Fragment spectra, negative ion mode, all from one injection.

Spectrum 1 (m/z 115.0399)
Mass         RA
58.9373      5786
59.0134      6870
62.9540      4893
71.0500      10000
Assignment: Tentative composition C5H7O3-. The spectrum may be mixed. RT = 637 s Collision energy 35.
Assigned peaks: m/z 71.0500 C4H7O- (loss of CO2); m/z 59.0134 C2H3O2- (loss of C3H4O)
Structure candidates for C5H8O3 [M-H]-, most likely first: 5-oxopentanoate, O=CCCCC(=O)O 0.25; 4-hydroxypent-2-enoic acid, CC(O)C=CC(=O)O 0.04; other 0.71

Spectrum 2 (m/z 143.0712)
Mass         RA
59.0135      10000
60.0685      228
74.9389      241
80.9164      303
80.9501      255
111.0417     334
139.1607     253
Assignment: C7H11O3-; most likely C7H12O3 as [M-H]-. No structure assigned. The spectrum may be mixed. RT = 637 s Collision energy 35.
Assigned peaks: m/z 59.0135 C2H3O2- (loss of C5H8O)

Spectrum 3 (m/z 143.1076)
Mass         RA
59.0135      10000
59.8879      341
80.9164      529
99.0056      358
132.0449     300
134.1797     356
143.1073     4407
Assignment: C8H15O2-; most likely C8H16O2 as [M-H]-. No structure assigned. RT = 637 s Collision energy 35.
Assigned peaks: m/z 143.1073 C8H15O2- (precursor); m/z 59.0135 C2H3O2- (loss of C6H12)
Structure candidates for C8H16O2 [M-H]-, most likely first: octanoate, CCCCCCCC(=O)O 0.33; Hexyl acetate, CCCCCCOC(C)=O 0.04; other 0.63

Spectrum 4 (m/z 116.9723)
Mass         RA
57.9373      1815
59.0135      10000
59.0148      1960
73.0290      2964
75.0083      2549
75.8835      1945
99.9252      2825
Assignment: Not annotated. RT = 638 s Collision energy 35.

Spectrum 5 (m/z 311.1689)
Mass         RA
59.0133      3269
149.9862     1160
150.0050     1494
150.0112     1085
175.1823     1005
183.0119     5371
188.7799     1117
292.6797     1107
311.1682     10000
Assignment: C17H27O3S-; most likely C17H28O3S as [M-H]-. No structure assigned. Likely class: Benzene and substituted derivatives. A better scan would help confirm this. The spectrum may be mixed. RT = 639 s Collision energy 35.
Assigned peaks: m/z 311.1682 C17H27O3S- (precursor); m/z 183.0119 C8H7O3S-; m/z 59.0133 C2H3O2-
Structure candidates for C17H28O3S [M-H]-, most likely first: 4-undecan-3-ylbenzenesulfonic acid, CCCCCCCCC(CC)c1ccc(S(=O)(=O)O)cc1 0.05; C11-LAS, CCCCCCC(CCCC)c1ccc(S(=O)(=O)O)cc1 0.05; 4-undecan-4-ylbenzenesulfonic acid, CCCCCCCC(CCC)c1ccc(S(=O)(=O)O)cc1 (in silico) 0.03; 4-undecylbenzenesulfonic acid, CCCCCCCCCCCc1ccc(S(=O)(=O)O)cc1 0.03; other 0.84

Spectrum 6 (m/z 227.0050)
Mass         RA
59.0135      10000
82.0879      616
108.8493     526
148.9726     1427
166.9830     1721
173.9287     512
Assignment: Losses from the precursor: C2H4O2 to 166.9830. RT = 640 s Collision energy 35.

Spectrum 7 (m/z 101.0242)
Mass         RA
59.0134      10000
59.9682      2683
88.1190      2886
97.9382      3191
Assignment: C4H5O3-; most likely C4H6O3 as [M-H]-. No structure assigned. A better scan would help confirm this. RT = 640 s Collision energy 35.
Assigned peaks: m/z 59.0134 C2H3O2- (loss of C2H2O)
Structure candidates for C4H6O3 [M-H]-, most likely first: Acetic anhydride, CC(=O)OC(C)=O 0.22; other 0.78

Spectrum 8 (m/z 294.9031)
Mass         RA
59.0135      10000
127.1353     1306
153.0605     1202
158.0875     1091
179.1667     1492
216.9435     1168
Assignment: Reads as salt cluster ion (C4H6O8ClK2-). A better scan would help confirm this. RT = 640 s Collision energy 35.

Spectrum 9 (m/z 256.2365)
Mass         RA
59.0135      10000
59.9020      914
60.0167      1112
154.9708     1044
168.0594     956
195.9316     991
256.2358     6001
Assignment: Ion formula C16H31O2-; adduct and structure open. What was isolated is the M+1 isotope of that ion. RT = 640 s Collision energy 35.

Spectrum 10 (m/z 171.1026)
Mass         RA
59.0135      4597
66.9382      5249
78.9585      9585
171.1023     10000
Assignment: Tentative composition C9H15O3-. A better scan would help confirm this. RT = 641 s Collision energy 35.

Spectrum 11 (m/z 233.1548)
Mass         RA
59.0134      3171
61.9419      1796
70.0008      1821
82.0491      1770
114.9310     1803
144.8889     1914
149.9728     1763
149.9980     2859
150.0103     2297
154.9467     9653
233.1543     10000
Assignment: Tentative composition C15H21O2-. A better scan would help confirm this. Some main peaks are unassigned, so the spectrum may be mixed. RT = 641 s Collision energy 35.

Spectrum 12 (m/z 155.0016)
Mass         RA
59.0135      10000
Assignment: Tentative composition C3H7O5S-. This spectrum alone may not be enough to confirm it. RT = 641 s Collision energy 35.
Assigned peaks: m/z 59.0135 C2H3O2- (loss of CH4O3S)
Structure candidates for C3H8O5S [M-H]-, most likely first: LLQ, O=S(=O)(O)CC(O)CO 0.45; 2,2-dihydroxypropane-1-sulfonic acid, CC(O)(O)CS(=O)(=O)O 0.03; other 0.52

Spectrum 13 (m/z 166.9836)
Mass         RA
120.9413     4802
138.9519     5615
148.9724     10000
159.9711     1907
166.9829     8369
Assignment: Reads as inorganic or metal-containing ion. A better scan would help confirm this. RT = 641 s Collision energy 35.

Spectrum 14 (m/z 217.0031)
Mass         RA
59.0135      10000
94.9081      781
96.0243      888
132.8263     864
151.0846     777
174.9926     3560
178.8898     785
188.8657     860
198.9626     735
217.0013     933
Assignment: Losses from the precursor: C2H2O to 174.9926. Candidate ion formulas, none certain: C4H11O6P2- (score 0.09, explains 44%). RT = 642 s Collision energy 35.

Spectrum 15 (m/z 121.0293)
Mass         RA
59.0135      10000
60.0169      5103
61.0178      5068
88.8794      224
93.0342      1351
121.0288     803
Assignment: C7H5O2-; most likely C7H6O2 as [M-H]-. No structure assigned. RT = 642 s Collision energy 35.

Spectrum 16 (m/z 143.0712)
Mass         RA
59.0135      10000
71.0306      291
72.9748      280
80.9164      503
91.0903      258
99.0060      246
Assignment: C7H11O3-; most likely C7H12O3 as [M-H]-. No structure assigned. The spectrum may be mixed. RT = 642 s Collision energy 35.
Assigned peaks: m/z 59.0135 C2H3O2- (loss of C5H8O)

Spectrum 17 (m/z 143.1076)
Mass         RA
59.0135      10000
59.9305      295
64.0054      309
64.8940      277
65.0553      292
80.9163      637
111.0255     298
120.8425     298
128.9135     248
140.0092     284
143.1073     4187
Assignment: Ion formula C8H15O2-; adduct and structure open. A better scan would help confirm this. RT = 643 s Collision energy 35.
Assigned peaks: m/z 143.1073 C8H15O2- (precursor); m/z 59.0135 C2H3O2- (loss of C6H12)
Structure candidates for C8H16O2 [M-H]-, most likely first: Hexyl acetate, CCCCCCOC(C)=O 0.22; other 0.78

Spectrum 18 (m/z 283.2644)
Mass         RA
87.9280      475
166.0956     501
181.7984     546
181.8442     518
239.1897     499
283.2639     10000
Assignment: Tentative composition C18H35O2-. RT = 643 s Collision energy 35.

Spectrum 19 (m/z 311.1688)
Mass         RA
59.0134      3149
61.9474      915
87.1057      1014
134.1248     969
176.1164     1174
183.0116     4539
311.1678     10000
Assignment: C17H27O3S-; most likely C17H28O3S as [M-H]-. No structure assigned. A better scan would help confirm this. RT = 644 s Collision energy 35.
Assigned peaks: m/z 311.1678 C17H27O3S- (precursor); m/z 183.0116 C8H7O3S-; m/z 59.0134 C2H3O2-
Structure candidates for C17H28O3S [M-H]-, most likely first: 4-undecan-3-ylbenzenesulfonic acid, CCCCCCCCC(CC)c1ccc(S(=O)(=O)O)cc1 0.07; 4-undecylbenzenesulfonic acid, CCCCCCCCCCCc1ccc(S(=O)(=O)O)cc1 0.04; C11-LAS, CCCCCCC(CCCC)c1ccc(S(=O)(=O)O)cc1 0.04; other 0.85

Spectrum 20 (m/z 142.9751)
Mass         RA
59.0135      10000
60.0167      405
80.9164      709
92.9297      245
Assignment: Tentative composition C2H4ClO5-. This ion alone may not settle the call. The spectrum may be mixed. RT = 645 s Collision energy 35.

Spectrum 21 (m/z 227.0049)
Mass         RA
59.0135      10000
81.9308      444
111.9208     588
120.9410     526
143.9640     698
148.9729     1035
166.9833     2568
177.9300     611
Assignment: Losses from the precursor: C2H4O2 to 166.9833. Candidate ion formulas, none certain: C6H11O5S2- (score 0.47, explains 60%). RT = 645 s Collision energy 35.

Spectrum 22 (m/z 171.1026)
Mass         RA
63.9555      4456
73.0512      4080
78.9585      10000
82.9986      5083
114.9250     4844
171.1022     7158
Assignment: Tentative composition C9H15O3-. A better scan would help confirm this. Some main peaks are unassigned, so the spectrum may be mixed. RT = 646 s Collision energy 35.

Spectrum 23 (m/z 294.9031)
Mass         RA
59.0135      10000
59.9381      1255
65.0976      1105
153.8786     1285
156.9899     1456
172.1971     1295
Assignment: Reads as salt cluster ion (C4H6O8ClK2-). A better scan would help confirm this. RT = 646 s Collision energy 35.

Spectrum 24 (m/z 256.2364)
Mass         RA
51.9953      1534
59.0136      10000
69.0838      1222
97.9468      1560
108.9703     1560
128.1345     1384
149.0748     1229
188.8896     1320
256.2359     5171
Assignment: C16H31O2-; most likely C16H32O2 as [M-H]-. No structure assigned. What was isolated is the M+1 isotope of that ion. RT = 646 s Collision energy 35.

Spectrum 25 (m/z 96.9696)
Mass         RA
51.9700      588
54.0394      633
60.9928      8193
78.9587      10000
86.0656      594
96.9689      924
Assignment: Tentative composition CH2ClO3-. A better scan would help confirm this. RT = 647 s Collision energy 35.
Assigned peaks: m/z 96.9689 CH2ClO3- (precursor); m/z 78.9587 CClO2- (loss of H2O); m/z 60.9928 CHO3- (loss of HCl)

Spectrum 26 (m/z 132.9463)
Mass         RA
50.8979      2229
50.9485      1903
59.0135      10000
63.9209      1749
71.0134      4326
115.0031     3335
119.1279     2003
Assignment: No confident match or formula. RT = 647 s Collision energy 35.

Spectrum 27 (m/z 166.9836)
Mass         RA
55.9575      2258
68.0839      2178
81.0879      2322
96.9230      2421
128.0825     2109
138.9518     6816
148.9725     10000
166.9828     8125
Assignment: Reads as inorganic or metal-containing ion. RT = 647 s Collision energy 35.

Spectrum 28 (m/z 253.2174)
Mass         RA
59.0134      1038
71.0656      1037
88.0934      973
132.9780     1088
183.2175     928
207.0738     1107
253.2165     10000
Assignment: Tentative composition C16H29O2-. A better scan would help confirm this. RT = 647 s Collision energy 35.

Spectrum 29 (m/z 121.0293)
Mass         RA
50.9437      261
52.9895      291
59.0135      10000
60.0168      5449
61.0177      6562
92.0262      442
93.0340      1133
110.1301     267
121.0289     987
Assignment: C7H5O2-; most likely C7H6O2 as [M-H]-. No structure assigned. Some main peaks are unassigned, so the spectrum may be mixed. RT = 647 s Collision energy 35.

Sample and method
Sample origin: Vibrio cholerae
Acquired on: Thermo Fusion Orbitrap
Sample metadata: material: bacterial cells; genotype: wild type; method: hilic neg; strain: N16961 background; sample source: Bacterial origin
Title: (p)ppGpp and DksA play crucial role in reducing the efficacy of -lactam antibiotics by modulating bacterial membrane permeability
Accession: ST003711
